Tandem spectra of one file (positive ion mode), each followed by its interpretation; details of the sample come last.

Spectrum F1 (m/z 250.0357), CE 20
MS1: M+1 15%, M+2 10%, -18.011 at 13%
42.0329	13	C2H4N+
42.0417	10
44.0494	24	C2H6N+
45.0334	11	C2H5O+
53.0382	12	C4H5+
54.0325	24
55.0546	19	C4H7+
56.0478	12
58.9945	100	C2H3S+
69.0574	12
70.9937	12
82.0273	11
100.0202	11	C4H6NS+
106.0277	10	C6H4NO+
112.0212	21	C5H6NS+
131.0590	11
140.0156	29	C6H6NOS+
186.0220	12	C7H8NO3S+ loss of CH2O2 + H2O
What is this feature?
Best ion formula, uncertain: C8H12NO6S+. This scan alone may not settle the call. Retention time: 2.8 min.

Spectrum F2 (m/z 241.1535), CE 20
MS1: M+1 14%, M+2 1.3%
42.0335	5	C2H4N+
43.0416	1
44.0495	1
45.0336	1	C2H5O+
46.0645	1
53.0382	2	C4H5+
56.0485	1
58.0649	34	C3H8N+
58.9950	1
59.0662	1
70.0653	3	C4H8N+
84.0807	2	C5H10N+
126.0555	1
128.1058	2	C7H14NO+
129.1106	1
196.0963	6	C10H14NO3+ loss of C2H7N
197.0969	1
241.1544	100	C12H21N2O3+ (precursor)
Annotation?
Ion formula C12H21N2O3+; adduct and structure open. Retention time: 2.8 min.
Possible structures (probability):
N,N-dimethyl-prolyl-proline, C[N+]1(C)CCCC1C(=O)N1CCCC1C(=O)O as [M]+ 30%
CN(C)CC1(C(=O)N2CCCC2C(=O)O)CC1 as [M+H]+ (in silico) 3%
CN(C)CCC=CC(=O)N1CCCC1C(=O)O as [M+H]+ (in silico) 3%
other 64%

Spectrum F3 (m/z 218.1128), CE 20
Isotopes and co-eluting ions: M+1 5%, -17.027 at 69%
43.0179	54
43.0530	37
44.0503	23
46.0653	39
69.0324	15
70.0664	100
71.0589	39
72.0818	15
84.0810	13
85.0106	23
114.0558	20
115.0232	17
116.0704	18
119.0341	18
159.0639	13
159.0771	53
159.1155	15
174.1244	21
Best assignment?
Best ion formula, uncertain: C8H16N3O4+. This scan alone may not settle the call. Retention time: 2.8 min.

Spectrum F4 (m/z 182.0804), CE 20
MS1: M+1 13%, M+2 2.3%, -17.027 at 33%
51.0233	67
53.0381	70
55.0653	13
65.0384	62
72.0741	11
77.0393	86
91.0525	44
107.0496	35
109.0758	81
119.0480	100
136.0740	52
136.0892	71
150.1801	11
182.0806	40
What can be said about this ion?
Ion formula C9H12NO3+; adduct and structure open. Retention time: 2.8 min.

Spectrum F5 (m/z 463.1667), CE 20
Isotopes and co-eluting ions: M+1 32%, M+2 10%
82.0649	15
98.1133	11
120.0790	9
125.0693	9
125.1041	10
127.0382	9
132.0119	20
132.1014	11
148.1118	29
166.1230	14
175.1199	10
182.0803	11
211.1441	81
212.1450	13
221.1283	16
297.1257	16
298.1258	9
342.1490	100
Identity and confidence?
By mass alone: 148.1118 C10H14N+, 132.1014 C6H14NO2+, 127.0382 C6H7O3+, 82.0649 C5H8N+. Retention time: 2.8 min.

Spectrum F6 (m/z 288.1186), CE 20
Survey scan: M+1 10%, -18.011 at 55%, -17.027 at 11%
55.0170	21	C3H3O+
70.0645	100	C4H8N+
71.0117	15	C3H3O2+
72.0435	17	C3H6NO+
72.0806	35	C4H10N+
76.0178	24
84.0467	22
94.0275	27	C5H4NO+
108.0897	24
112.0383	79	C5H6NO2+
113.0226	21	C5H5O3+
116.0692	80	C5H10NO2+
145.0605	20	C5H9N2O3+
155.0792	17
171.9307	16
173.0920	21	C7H13N2O3+
174.0976	19
183.0764	18	C8H11N2O3+
What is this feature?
Likely formula C11H17N3O6 ([M+H]+, ion C11H18N3O6+). This scan alone may not settle the call. Retention time: 2.8 min.
Possible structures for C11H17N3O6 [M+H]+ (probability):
Asp-Gly-Pro, NC(CC(=O)O)C(=O)NCC(=O)N1CCCC1C(=O)O 18%
NC(CC(=O)NCC(=O)N1CCCC1C(=O)O)C(=O)O (in silico) 11%
other 71%

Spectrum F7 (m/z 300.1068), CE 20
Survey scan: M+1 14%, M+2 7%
44.0494	11	C2H6N+
58.0660	13
60.0456	15
70.0770	11
71.0848	13	C5H11+
85.1001	10	C6H13+
109.0520	24	C6H7NO+•
110.0542	7
122.0591	8	C7H8NO+
124.0751	100	C7H10NO+
125.0795	12
153.0447	9
156.1044	11
169.0366	19	C7H7NO4+•
170.0450	8	C7H8NO4+
179.0496	9
203.2224	10
284.1463	10
What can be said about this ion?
Best ion formula, uncertain: C13H18NO7+. This scan alone may not settle the call. Retention time: 2.8 min.

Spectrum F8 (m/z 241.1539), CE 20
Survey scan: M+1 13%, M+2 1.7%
41.0388	1
42.0327	1
43.0177	1
44.0504	1
53.0382	3	C4H5+
56.0487	2	C3H6N+
58.0652	37	C3H8N+
59.0683	3
70.0636	1
73.0285	2	C3H5O2+
84.0795	5	C5H10N+
128.1064	2	C7H14NO+
144.0989	1
144.1329	1
154.0535	1
169.1029	1
196.0943	4
241.1541	100	C12H21N2O3+ (precursor)
Best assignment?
Best ion formula, uncertain: C12H21N2O3+. Retention time: 2.8 min.

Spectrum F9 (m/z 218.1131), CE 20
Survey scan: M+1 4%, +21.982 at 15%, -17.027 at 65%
43.0161	2
43.0549	22	C3H7+
44.0504	17
60.0441	9	C2H6NO+
70.0654	100	C4H8N+
71.0608	43	C3H7N2+
74.0613	14
99.0901	11
102.0900	11	C5H12NO+
113.0728	18
114.0537	20	C5H8NO2+
129.1057	5
132.0656	10	C5H10NO3+ loss of C3H6N2O
148.0616	6
160.0602	8	C6H10NO4+ loss of C2H6N2
174.1201	8
185.0834	9
202.1231	10
Identity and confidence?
Tentatively Acetylcitrulline, CC(=O)NC(CCCNC(N)=O)C(=O)O or a related isomer (C8H15N3O4, [M+H]+). Retention time: 2.8 min.
Possible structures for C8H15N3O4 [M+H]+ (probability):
Acetylcitrulline, CC(=O)NC(CCCNC(N)=O)C(=O)O 44%
other 56%

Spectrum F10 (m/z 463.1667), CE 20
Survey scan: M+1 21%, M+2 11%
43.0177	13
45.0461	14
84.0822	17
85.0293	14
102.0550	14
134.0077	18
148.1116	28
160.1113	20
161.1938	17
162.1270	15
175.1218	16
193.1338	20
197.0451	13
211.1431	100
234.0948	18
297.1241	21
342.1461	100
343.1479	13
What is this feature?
By mass alone: 162.1270 C11H16N+, 160.1113 C11H14N+, 148.1116 C10H14N+, 102.0550 C4H8NO2+, 43.0177 C2H3O+. Retention time: 2.8 min.

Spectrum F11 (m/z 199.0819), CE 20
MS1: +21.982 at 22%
41.0258	22
42.0326	39
42.0438	28
43.0178	26	C2H3O+
43.0289	40
43.0545	34	C3H7+
55.0285	34	C2H3N2+
56.0120	33	C2H2NO+
56.0361	20
58.0527	22
70.0668	24
86.0949	20
111.0420	28	C4H5N3O+•
114.0539	31	C5H8NO2+ loss of C2H3N3O
141.0379	20
155.0515	24
156.0630	100	C5H8N4O2+•
171.0890	49
Best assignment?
Likely formula C7H10N4O3 ([M+H]+, ion C7H11N4O3+). This scan alone may not settle the call. Retention time: 2.9 min.

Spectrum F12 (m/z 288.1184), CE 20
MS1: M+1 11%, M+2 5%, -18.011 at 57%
43.0182	31	C2H3O+
45.0338	35	C2H5O+
46.0284	29	CH4NO+
52.0172	27	C3H2N+
60.0818	33
70.0641	100	C4H8N+
71.0683	50
72.0797	19	C4H10N+
106.0126	28	C2H4NO4+
112.0372	48
116.0710	80	C5H10NO2+
173.0907	51	C7H13N2O3+
179.0807	20	C9H11N2O2+
241.1083	20
242.0475	27
242.1131	27	C10H16N3O4+ loss of CH2O2
270.0644	21
270.1110	21
Identity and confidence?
Likely formula C11H17N3O6 ([M+H]+, ion C11H18N3O6+). This scan alone may not settle the call. Retention time: 2.9 min.
Possible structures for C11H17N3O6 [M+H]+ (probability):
Asp-Gly-Pro, NC(CC(=O)O)C(=O)NCC(=O)N1CCCC1C(=O)O 20%
NC(CC(=O)NCC(=O)N1CCCC1C(=O)O)C(=O)O (in silico) 12%
other 68%

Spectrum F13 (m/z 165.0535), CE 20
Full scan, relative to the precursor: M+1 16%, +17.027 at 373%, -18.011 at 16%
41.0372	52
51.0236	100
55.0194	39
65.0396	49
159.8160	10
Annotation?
Ion formula C9H9O3+; adduct and structure open. This scan alone may not settle the call. Retention time: 2.9 min.

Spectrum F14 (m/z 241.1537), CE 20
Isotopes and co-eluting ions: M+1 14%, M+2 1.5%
41.0390	2	C3H5+
42.0343	3	C2H4N+
43.0434	1
57.0330	2	C3H5O+
58.0650	18	C3H8N+
67.0286	1	C3H3N2+
70.0658	2	C4H8N+
75.0434	1	C3H7O2+
84.0807	1	C5H10N+
116.0666	1
126.0535	1	C6H8NO2+
128.1065	2	C7H14NO+
135.0896	1
144.1008	2	C7H14NO2+ loss of C5H7NO
169.1032	1
196.0956	7	C10H14NO3+ loss of C2H7N
224.1045	1
241.1539	100	C12H21N2O3+ (precursor)
What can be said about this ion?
Best ion formula, uncertain: C12H21N2O3+. Retention time: 2.9 min.

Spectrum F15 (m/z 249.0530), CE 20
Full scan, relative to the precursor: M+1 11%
42.0329	11	C2H4N+
43.0175	17	C2H3O+
55.0191	11
56.0489	12	C3H6N+
58.9938	100	C2H3S+
59.0145	11
60.0429	12
100.0202	10	C4H6NS+
102.0059	13
140.0156	21	C6H6NOS+
149.0597	13
158.0278	19
162.0554	12
186.0210	61	C7H8NO3S+ loss of CH5NO2
203.0468	24	C7H11N2O3S+ loss of CH2O2
204.0318	13	C7H10NO4S+ loss of CH3NO
212.0529	9
212.0938	10
Which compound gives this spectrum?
Best ion formula, uncertain: C8H13N2O5S+. Class: Carboxylic acids and derivatives. Retention time: 2.9 min.

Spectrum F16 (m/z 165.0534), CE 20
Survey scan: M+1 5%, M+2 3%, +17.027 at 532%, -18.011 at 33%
40.9122	4
41.0407	25
43.0177	23	C2H3O+
51.0250	38
53.0377	100	C4H5+
81.0704	17	C6H9+ loss of C3O3
118.8555	4
119.0509	16
123.0521	19
Identity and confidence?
Ion formula C9H9O3+; adduct and structure open. This scan alone may not settle the call. Retention time: 2.9 min.

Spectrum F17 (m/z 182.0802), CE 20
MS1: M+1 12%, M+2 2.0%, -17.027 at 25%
41.0376	23	C3H5+
42.0421	19
43.0180	36	C2H3O+
51.0228	33	C4H3+
53.0389	100	C4H5+
55.0173	35	C3H3O+
56.0500	24	C3H6N+
56.9642	21
65.0392	65	C5H5+
65.0573	19
70.0641	21	C4H8N+
95.0490	39	C6H7O+ loss of C3H5NO2
109.0645	20	C7H9O+ loss of C2H3NO2
122.0585	26
123.0436	94	C7H7O2+ loss of C2H5NO
136.0755	76	C8H10NO+ loss of CH2O2
165.0545	22	C9H9O3+ loss of NH3
166.0569	21
Identity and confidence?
Likely Tyrosine, NC(Cc1ccc(O)cc1)C(=O)O or a close isomer (C9H11NO3, [M+H]+). Retention time: 2.9 min.
Possible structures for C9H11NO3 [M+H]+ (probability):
Tyrosine, NC(Cc1ccc(O)cc1)C(=O)O 45%
other 55%

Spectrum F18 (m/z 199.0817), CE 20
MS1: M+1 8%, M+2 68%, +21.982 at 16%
42.0366	20
43.0178	81	C2H3O+
43.0291	18
53.0382	33	C4H5+
58.0665	47
61.0375	17
70.0650	66	C4H8N+
84.0451	17
110.0339	10	C4H4N3O+ loss of C3H7NO2
111.0428	22
132.1735	5
139.0368	42	C5H5N3O2+•
155.0570	24
156.0648	100
157.0677	17
171.0874	68	C6H11N4O2+ loss of CO
181.0726	16
185.8921	5
What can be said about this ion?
Best ion formula, uncertain: C7H11N4O3+. Retention time: 2.9 min.

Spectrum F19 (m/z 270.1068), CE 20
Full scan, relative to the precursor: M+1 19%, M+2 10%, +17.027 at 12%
42.0336	39	C2H4N+
43.0185	38	C2H3O+
44.0492	34	C2H6N+
45.0332	34	C2H5O+
55.0178	21	C3H3O+
56.0492	100	C3H6N+
70.0656	41	C4H8N+
71.0685	24
107.0121	37
110.0314	17
146.0766	26
148.9904	36
155.0417	29
166.0993	19
167.9729	27
168.1148	25
203.9148	41
255.1430	19
Best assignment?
Best ion formula, uncertain: C11H16N3O5+. This ion alone may not settle the call. Retention time: 2.9 min.

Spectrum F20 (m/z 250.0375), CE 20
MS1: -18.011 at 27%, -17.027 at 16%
42.0327	24	C2H4N+
45.0325	20	C2H5O+
45.0472	18
55.0182	20	C3H3O+
57.9878	23
58.9948	100	C2H3S+
60.0450	18	C2H6NO+
60.9907	17
68.0524	22
100.0204	19	C4H6NS+
134.0452	22	C4H8NO4+
140.0146	22
146.0256	47	C5H8NO2S+
158.0276	44
161.0726	17
170.0797	20	C8H12NO3+ loss of SO3
186.0197	47
203.0498	18
What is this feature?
Best ion formula, uncertain: C8H12NO6S+. This scan alone may not settle the call. Retention time: 2.9 min.

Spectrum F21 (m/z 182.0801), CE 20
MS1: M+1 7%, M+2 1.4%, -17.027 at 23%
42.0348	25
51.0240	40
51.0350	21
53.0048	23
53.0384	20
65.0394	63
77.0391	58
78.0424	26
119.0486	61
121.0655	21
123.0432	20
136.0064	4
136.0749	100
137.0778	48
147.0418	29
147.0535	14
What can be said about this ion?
Likely formula C9H11NO3 ([M+H]+, ion C9H12NO3+). Retention time: 2.9 min.

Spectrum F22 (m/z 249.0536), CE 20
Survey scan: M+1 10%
42.0350	54
43.0185	28	C2H3O+
44.9788	28	CHS+
44.9883	37
54.0334	61	C3H4N+
56.0491	54	C3H6N+
57.0323	32	C3H5O+
58.9951	100	C2H3S+
67.0414	33
100.0210	59	C4H6NS+
100.0375	34
112.0215	43	C5H6NS+
117.0176	34	C4H5O4+
146.0243	30
186.0201	65
203.0475	61	C7H11N2O3S+ loss of CH2O2
204.0332	59
234.0323	27
Best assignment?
Best ion formula, uncertain: C8H13N2O5S+. Class: Carboxylic acids and derivatives. This scan alone may not settle the call. Retention time: 2.9 min.

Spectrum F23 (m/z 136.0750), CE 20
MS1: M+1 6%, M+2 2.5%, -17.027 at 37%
40.0182	25	C2H2N+ loss of C6H8O
40.0262	25
41.0383	53	C3H5+ loss of C5H5NO
50.0148	19	C4H2+•
51.0233	100	C4H3+ loss of C4H7NO
55.0179	24	C3H3O+ loss of C5H7N
55.9346	23
65.0388	21	C5H5+ loss of C3H5NO
81.0080	21
82.0660	19
91.0549	37	C7H7+ loss of CH3NO
105.0439	29
118.0648	26	C8H8N+ loss of H2O
119.0479	22	C8H7O+ loss of NH3
120.0528	28
Annotation?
Best ion formula, uncertain: C8H10NO+. Retention time: 2.9 min.

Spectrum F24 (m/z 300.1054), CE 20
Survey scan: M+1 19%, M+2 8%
43.0545	6	C3H7+
57.0611	2
60.0439	8	C2H6NO+
69.9786	2
71.0864	9
109.0525	42	C6H7NO+•
112.0507	9
119.0855	9	C9H11+
124.0760	100	C7H10NO+
125.0761	2
137.0690	3
140.0242	2
169.0618	7
170.0445	8	C7H8NO4+
220.0965	7	C12H14NO3+ loss of CH4O4
237.0065	4
252.0665	4
What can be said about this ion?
Best ion formula, uncertain: C13H18NO7+. This scan alone may not settle the call. Retention time: 2.9 min.

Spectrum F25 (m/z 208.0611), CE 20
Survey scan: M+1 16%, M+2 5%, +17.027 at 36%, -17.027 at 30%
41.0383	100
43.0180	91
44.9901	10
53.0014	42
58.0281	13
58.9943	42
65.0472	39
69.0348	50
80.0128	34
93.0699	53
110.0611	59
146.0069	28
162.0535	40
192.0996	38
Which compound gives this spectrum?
By mass alone: 93.0699 C7H9+, 80.0128 C4H2NO+, 58.0281 C2H4NO+, 43.0180 C2H3O+, 41.0383 C3H5+. Retention time: 2.9 min.

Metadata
Organism or sample type: Homo sapiens
Mass spectrometer: Bruker TIMS tof MS
Study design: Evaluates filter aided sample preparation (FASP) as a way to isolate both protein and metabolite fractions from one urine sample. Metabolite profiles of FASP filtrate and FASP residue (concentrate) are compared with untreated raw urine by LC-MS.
Material: urine
Extract: FASP residue (concentrate)
Sample: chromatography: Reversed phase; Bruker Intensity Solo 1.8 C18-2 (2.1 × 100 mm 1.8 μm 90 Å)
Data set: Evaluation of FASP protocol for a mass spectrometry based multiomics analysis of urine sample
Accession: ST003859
